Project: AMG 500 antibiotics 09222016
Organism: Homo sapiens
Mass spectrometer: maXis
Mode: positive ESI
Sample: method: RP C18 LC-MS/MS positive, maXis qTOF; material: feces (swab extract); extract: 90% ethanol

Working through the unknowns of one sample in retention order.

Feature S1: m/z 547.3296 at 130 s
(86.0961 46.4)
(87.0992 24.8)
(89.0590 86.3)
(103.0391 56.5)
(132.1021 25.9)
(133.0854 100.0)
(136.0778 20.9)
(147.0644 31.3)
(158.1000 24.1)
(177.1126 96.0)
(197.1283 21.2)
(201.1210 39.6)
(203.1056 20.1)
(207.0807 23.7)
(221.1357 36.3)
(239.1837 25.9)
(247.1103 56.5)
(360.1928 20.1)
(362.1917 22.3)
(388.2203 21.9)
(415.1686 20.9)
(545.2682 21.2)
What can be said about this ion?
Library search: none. Formula: undetermined. By mass alone: 103.0391 C4H7O3+, 89.0590 C4H9O2+, 86.0961 C5H12N+. Often a marker: 89.0590 (polyethylene glycol unit), 86.0961 (leucine or isoleucine immonium); isomers are possible.

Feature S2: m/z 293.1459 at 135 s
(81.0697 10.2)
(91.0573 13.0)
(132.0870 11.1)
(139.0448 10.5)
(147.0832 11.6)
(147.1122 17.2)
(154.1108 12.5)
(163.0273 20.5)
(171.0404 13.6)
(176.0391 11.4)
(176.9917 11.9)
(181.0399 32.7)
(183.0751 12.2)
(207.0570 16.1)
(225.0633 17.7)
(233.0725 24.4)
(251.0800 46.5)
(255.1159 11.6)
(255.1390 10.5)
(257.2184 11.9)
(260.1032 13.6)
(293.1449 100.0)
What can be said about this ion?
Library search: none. Formula: undetermined. By mass alone: 147.1122 C6H15N2O2+, 81.0697 C6H9+.

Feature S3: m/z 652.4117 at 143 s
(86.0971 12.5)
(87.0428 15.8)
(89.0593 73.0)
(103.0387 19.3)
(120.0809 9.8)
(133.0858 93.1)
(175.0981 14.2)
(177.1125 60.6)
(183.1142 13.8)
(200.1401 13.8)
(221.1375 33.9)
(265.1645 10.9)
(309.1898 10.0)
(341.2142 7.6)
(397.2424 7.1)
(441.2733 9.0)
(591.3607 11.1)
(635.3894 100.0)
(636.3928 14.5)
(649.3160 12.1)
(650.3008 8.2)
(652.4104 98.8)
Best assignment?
[M+NH4]+ of C28H58O15, probably HO-PEG14-OH, OCCOCCOCCOCCOCCOCCOCCOCCOCCOCCOCCOCCOCCOCCO. Class: Organooxygen compounds. Estimated probability 0.81.
Assigned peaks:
652.4104: C28H62NO15+ precursor
635.3894: C28H59O15+
591.3607: C26H55O14+
309.1898: C14H29O7+
265.1645: C12H25O6+
221.1375: C10H21O5+
177.1125: C8H17O4+
175.0981: C8H15O4+
133.0858: C6H13O3+
103.0387: C4H7O3+
89.0593: C4H9O2+
Ranked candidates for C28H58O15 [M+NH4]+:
HO-PEG14-OH, OCCOCCOCCOCCOCCOCCOCCOCCOCCOCCOCCOCCOCCOCCO (0.81)
not listed (0.19)

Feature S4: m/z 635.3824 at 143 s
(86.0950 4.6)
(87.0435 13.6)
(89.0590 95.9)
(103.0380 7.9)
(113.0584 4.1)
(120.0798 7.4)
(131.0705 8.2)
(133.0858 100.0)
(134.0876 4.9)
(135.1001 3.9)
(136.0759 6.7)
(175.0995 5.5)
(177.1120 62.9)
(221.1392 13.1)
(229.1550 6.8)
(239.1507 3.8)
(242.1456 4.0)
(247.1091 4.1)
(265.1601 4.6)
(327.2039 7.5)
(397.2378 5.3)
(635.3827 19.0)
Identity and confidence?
Tentatively HO-PEG14-OH, OCCOCCOCCOCCOCCOCCOCCOCCOCCOCCOCCOCCOCCOCCO (C28H58O15, [M+H]+). Class: Organooxygen compounds. Estimated probability 0.65.
Assigned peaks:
635.3827: C28H59O15+ precursor
327.2039: C14H31O8+
265.1601: C19H21O+
221.1392: C10H21O5+
177.1120: C8H17O4+
133.0858: C6H13O3+
131.0705: C6H11O3+
103.0380: C4H7O3+
89.0590: C4H9O2+
87.0435: C4H7O2+
Ranked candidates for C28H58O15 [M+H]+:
HO-PEG14-OH, OCCOCCOCCOCCOCCOCCOCCOCCOCCOCCOCCOCCOCCOCCO (0.65)
not listed (0.35)

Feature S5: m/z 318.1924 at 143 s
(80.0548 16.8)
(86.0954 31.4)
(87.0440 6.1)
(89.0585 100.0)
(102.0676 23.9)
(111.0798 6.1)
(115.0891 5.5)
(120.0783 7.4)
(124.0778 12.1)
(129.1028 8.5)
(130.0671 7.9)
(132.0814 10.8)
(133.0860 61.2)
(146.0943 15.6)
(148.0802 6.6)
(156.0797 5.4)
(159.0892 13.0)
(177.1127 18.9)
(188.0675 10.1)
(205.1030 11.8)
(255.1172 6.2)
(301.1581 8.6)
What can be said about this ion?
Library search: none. Formula: undetermined. By mass alone: 132.0814 C9H10N+, 87.0440 C4H7O2+, 86.0954 C5H12N+. Often a marker: 86.0954 (leucine or isoleucine immonium); isomers are possible.

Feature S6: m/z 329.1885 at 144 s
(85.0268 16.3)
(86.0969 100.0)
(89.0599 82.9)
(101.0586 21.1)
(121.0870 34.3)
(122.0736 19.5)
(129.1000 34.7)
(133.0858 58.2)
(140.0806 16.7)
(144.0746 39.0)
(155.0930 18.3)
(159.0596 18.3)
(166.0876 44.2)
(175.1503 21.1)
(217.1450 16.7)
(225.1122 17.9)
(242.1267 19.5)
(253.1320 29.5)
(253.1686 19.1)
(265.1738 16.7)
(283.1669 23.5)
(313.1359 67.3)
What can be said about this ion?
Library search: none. Formula: undetermined. Neutral losses: CH2O2 + H2O to 265.1738. By mass alone: 89.0599 C4H9O2+, 86.0969 C5H12N+. Often a marker: 89.0599 (polyethylene glycol unit), 86.0969 (leucine or isoleucine immonium); isomers are possible.

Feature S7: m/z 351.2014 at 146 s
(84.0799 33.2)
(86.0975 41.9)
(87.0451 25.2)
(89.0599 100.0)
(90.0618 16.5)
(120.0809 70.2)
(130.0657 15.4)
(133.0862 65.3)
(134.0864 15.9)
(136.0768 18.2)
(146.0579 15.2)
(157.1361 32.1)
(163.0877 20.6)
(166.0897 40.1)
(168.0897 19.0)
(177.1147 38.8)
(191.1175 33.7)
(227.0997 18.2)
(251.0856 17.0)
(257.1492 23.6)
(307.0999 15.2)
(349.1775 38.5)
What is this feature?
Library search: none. Formula: undetermined. By mass alone: 136.0768 C8H10NO+, 130.0657 C9H8N+, 120.0809 C8H10N+, 89.0599 C4H9O2+, 87.0451 C4H7O2+, 86.0975 C5H12N+, 84.0799 C5H10N+. Often a marker: 136.0768 (tyrosine immonium), 130.0657 (indole methylene), 120.0809 (phenylalanine immonium); isomers are possible.

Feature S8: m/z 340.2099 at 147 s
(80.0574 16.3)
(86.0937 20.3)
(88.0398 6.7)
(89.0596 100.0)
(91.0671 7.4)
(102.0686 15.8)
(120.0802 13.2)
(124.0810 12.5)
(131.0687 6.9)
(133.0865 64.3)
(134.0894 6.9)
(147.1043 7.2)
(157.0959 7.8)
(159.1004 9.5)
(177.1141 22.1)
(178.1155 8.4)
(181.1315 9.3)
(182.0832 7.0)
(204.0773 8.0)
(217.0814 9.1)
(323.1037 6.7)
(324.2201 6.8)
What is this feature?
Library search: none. Formula: undetermined. By mass alone: 89.0596 C4H9O2+, 88.0398 C3H6NO2+. Often a marker: 89.0596 (polyethylene glycol unit); isomers are possible.

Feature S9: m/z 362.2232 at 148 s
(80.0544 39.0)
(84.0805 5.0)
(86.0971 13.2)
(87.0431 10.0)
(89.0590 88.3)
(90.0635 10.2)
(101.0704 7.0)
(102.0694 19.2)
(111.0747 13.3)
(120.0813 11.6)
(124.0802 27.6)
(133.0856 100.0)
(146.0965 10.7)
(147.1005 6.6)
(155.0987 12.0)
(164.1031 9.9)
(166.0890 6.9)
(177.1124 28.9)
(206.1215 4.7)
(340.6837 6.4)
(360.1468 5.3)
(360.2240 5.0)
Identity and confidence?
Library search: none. Formula: undetermined. By mass alone: 146.0965 C10H12N+, 120.0813 C8H10N+, 101.0704 C4H9N2O+, 89.0590 C4H9O2+, 87.0431 C4H7O2+, 86.0971 C5H12N+, 84.0805 C5H10N+. Often a marker: 89.0590 (polyethylene glycol unit); isomers are possible.

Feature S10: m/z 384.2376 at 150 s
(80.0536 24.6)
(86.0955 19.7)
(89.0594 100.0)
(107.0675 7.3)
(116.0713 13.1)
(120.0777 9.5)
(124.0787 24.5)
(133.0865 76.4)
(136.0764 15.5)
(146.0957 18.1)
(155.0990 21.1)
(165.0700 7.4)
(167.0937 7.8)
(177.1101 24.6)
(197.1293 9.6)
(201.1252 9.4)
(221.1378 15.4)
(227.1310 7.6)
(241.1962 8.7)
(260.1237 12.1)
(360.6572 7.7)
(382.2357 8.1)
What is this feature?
Ion C20H34NO6+, likely [M+H]+ of C20H33NO6; structure open. Estimated probability 0.78.
Assigned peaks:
241.1962: C18H25+
221.1378: C10H21O5+
165.0700: C13H9+
146.0957: C10H12N+
136.0764: C8H10NO+
133.0865: C6H13O3+
116.0713: C5H10NO2+
89.0594: C4H9O2+
86.0955: C5H12N+

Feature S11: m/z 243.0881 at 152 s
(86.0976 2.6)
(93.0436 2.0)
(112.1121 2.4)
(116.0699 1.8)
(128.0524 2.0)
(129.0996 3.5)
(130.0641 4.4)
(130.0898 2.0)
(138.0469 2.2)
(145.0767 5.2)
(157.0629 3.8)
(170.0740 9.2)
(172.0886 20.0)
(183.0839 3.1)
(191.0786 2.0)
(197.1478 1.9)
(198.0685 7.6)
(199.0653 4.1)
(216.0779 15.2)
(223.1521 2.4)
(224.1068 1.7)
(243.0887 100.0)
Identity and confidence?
The ion is C12H11N4O2+.

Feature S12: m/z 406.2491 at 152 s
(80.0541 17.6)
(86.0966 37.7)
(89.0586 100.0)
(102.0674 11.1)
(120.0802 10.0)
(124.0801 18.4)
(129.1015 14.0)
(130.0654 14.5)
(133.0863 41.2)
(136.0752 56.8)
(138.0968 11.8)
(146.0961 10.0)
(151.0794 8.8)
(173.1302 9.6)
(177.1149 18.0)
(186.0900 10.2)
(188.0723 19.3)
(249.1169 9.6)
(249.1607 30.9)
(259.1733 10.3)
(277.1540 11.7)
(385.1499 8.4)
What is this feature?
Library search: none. Formula: undetermined. By mass alone: 130.0654 C9H8N+, 89.0586 C4H9O2+, 86.0966 C5H12N+. Often a marker: 89.0586 (polyethylene glycol unit), 86.0966 (leucine or isoleucine immonium); isomers are possible.

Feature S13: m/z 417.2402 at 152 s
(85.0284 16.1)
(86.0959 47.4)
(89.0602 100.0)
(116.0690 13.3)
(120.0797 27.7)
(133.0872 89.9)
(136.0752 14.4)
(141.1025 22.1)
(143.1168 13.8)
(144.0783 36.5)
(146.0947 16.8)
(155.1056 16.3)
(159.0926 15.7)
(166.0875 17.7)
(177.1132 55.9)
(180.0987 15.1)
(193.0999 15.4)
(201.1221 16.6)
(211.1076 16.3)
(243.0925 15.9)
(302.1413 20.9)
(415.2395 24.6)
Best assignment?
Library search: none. Tentative formulas, best first: C23H33N2O5+ (91% of fragment height). By mass alone: 89.0602 C4H9O2+, 86.0959 C5H12N+, 85.0284 C4H5O2+. Often a marker: 89.0602 (polyethylene glycol unit), 86.0959 (leucine or isoleucine immonium); isomers are possible.

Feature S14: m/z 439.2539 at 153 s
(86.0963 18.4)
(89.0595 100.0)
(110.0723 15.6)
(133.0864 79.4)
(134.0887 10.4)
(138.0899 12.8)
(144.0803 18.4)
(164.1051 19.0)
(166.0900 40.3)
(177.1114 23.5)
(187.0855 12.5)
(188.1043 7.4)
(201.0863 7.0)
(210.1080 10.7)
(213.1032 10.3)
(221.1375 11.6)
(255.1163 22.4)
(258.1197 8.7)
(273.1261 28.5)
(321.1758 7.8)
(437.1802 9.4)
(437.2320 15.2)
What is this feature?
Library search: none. Formula: undetermined. By mass alone: 89.0595 C4H9O2+, 86.0963 C5H12N+. Often a marker: 89.0595 (polyethylene glycol unit), 86.0963 (leucine or isoleucine immonium); isomers are possible.

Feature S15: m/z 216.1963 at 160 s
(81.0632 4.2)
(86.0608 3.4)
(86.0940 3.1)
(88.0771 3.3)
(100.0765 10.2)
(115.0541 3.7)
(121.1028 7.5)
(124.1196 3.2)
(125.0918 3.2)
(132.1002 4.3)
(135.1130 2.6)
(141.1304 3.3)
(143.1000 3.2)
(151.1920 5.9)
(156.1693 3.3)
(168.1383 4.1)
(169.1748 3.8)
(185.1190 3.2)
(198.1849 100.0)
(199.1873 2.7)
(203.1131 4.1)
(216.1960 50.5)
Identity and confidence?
The ion is C12H26NO2+. This scan alone may not settle the call. Estimated probability 0.93.
Assigned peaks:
216.1960: C12H26NO2+ precursor
198.1849: C12H24NO+
168.1383: C10H18NO+
100.0765: C5H10NO+
